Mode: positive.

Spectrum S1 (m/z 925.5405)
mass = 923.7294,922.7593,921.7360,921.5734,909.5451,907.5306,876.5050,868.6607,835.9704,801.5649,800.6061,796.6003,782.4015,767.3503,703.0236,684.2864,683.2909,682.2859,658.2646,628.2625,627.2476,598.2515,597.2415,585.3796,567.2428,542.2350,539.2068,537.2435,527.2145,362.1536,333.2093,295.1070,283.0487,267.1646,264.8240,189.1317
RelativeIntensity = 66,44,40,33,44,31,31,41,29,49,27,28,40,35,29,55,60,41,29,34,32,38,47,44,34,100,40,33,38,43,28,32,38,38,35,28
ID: Neutral losses: H2O to 907.5306. Retention time: 651 s.

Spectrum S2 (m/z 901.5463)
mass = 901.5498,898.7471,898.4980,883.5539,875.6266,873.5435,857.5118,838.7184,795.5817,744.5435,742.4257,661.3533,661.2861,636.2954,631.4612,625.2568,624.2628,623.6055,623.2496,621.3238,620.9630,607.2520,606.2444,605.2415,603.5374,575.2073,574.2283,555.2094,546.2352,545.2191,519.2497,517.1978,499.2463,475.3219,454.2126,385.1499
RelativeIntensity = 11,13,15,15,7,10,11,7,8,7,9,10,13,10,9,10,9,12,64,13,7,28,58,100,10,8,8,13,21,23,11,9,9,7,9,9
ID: Ion formula probably C55H73N4O7+. Class: Tetrapyrroles and derivatives. Retention time: 671 s.
Peaks:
385.1499 C19H21N4O5+
475.3219 C32H43O3+
545.2191 C33H29N4O4+
546.2352 C34H32N3O4+
555.2094 C32H31N2O7+
574.2283 C35H32N3O5+
575.2073 C36H31O7+
605.2415 C35H33N4O6+
606.2444 C37H36NO7+
607.2520 C35H35N4O6+
623.2496 C35H35N4O7+
636.2954 C39H42NO7+
661.2861 C40H41N2O7+
744.5435 C50H70N3O2+ (loss of C5H3NO5)
901.5498 precursor
Candidates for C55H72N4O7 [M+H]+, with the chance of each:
0.15 C=Cc1c(C)c2cc3nc(c4c5[nH]c(cc6nc(cc1[nH]2)C(C=O)=C6CC)c(C)c5C(=O)C4(O)C(=O)OC)C(CCC(=O)OCC=C(C)CCCC(C)CCCC(C)CCCC(C)C)C3C
0.05 C=CC1=C(C)C2=NC1=CC1=NC(=C(CC)C1=CO)C=c1[nH]c3c(c1C)C(=O)C(O)(C(=O)OC)C=3C1=NC(=C2)C(C)C1CCC(=O)OCC=C(C)CCCC(C)CCCC(C)CCCC(C)C
0.80 something else

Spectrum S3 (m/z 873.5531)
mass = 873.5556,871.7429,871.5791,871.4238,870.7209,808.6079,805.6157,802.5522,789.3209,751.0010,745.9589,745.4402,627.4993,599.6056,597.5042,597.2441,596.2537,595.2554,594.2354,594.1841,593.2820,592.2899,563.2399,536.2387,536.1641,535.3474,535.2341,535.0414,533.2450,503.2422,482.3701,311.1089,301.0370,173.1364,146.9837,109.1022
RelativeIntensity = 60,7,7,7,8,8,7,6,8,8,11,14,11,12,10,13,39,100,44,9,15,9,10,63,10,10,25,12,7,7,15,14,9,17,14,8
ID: Ion formula probably C54H73N4O6+. Class: Tetrapyrroles and derivatives. Retention time: 680 s.
Peaks:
109.1022 C8H13+
533.2450 C34H33N2O4+
535.2341 C32H31N4O4+
536.2387 C34H34NO5+
563.2399 C36H35O6+
595.2554 C34H35N4O6+
802.5522 C52H72N3O4+ (loss of C2HNO2)
873.5556 precursor
Candidates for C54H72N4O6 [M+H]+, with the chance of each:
0.20 CCC1=C(C)c2cc3[nH]c(cc4nc(c5c6[nH]c(cc1n2)c(C)c6C(=O)C5C(=O)OC)C(CCC(=O)OCC=C(C)CCCC(C)CCCC(C)CCCC(C)C)C4C)c(C)c3C=O
0.06 CCC1=C(C)c2cc3[nH]c(cc4nc(c5c6[nH]c(cc1n2)c(C)c6C(O)=C5C(=O)OC)C(CCC(=O)OCC=C(C)CCCC(C)CCCC(C)CCCC(C)C)C4C)c(C)c3C=O
0.04 CCC1=C(C)c2cc3nc(cc4[nH]c(c5c6[nH]c(cc1n2)c(C)c6C(O)=C5C(=O)OC)C(CCC(=O)OCC=C(C)CCCC(C)CCCC(C)CCCC(C)C)C4C)C(C)=C3C=O
0.70 something else

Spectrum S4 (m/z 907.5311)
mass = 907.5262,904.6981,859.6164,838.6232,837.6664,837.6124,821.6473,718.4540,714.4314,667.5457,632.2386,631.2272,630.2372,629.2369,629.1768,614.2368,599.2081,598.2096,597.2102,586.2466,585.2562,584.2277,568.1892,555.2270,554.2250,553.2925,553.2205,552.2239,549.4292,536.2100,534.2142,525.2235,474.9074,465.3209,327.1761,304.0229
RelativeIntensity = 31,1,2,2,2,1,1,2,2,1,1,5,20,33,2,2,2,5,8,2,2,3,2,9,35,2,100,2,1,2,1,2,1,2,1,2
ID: Ion formula probably C55H72N4NaO6+. Retention time: 686 s.
Peaks:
597.2102 C34H30N4NaO5+
907.5262 precursor
Candidates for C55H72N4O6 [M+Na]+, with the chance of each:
0.12 Pheophytin-b, C=Cc1c(C)c2cc3nc(c4c5[nH]c(cc6nc(cc1[nH]2)C(C=O)=C6CC)c(C)c5C(=O)C4C(=O)OC)C(CCC(=O)OCC=C(C)CCCC(C)CCCC(C)CCCC(C)C)C3C
0.88 something else

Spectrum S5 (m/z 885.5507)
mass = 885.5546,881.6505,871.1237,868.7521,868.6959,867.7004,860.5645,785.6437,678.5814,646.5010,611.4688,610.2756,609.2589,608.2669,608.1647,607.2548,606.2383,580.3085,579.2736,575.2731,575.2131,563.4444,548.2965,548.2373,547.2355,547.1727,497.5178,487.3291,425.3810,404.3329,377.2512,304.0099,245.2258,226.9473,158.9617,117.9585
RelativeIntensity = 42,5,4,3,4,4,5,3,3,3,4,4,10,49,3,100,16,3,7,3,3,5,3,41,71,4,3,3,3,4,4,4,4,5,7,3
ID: Ion C55H73N4O6+, likely [M+H]+ of C55H72N4O6; structure open. Class: Tetrapyrroles and derivatives. Retention time: 688 s.
Peaks:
547.2355 C33H31N4O4+
548.2373 C35H34NO5+
579.2736 C37H39O6+
607.2548 C35H35N4O6+
885.5546 precursor
Candidates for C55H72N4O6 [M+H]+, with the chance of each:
0.30 C=CC1=C(C)C2=NC1=CC1=NC(=C(CC)C1=CO)C=c1[nH]c3c(c1C)C(=O)C(C(=O)OC)C=3C1=NC(=C2)C(C)C1CCC(=O)OCC=C(C)CCCC(C)CCCC(C)CCCC(C)C
0.07 C=CC1=C(C)C2=NC1=CC1=NC(=CC3=NC4=C(C5=NC(=C2)C(C)C5CCC(=O)OCC=C(C)CCCC(C)CCCC(C)CCCC(C)C)C(O)(C(=O)OC)C(=O)C4=C3C)C(CC)=C1C
0.04 C=CC1=C2C=C3N=C(C=c4[nH]c5c(c4C)C(=O)C(C(=O)OC)C=5C4=NC(=CC(=N2)C1=CO)C(C)C4CCC(=O)OCC=C(C)CCCC(C)CCCC(C)CCCC(C)C)C(CC)=C3C
0.59 something else

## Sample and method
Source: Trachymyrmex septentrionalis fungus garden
MS platform: maXis
Material: fungus garden
Method: C18 UHPLC, maXis Q-TOF ESI
Extract: DCM:MeOH 2:1
Dataset: 20180213 NSF FGA metadata MassIVE
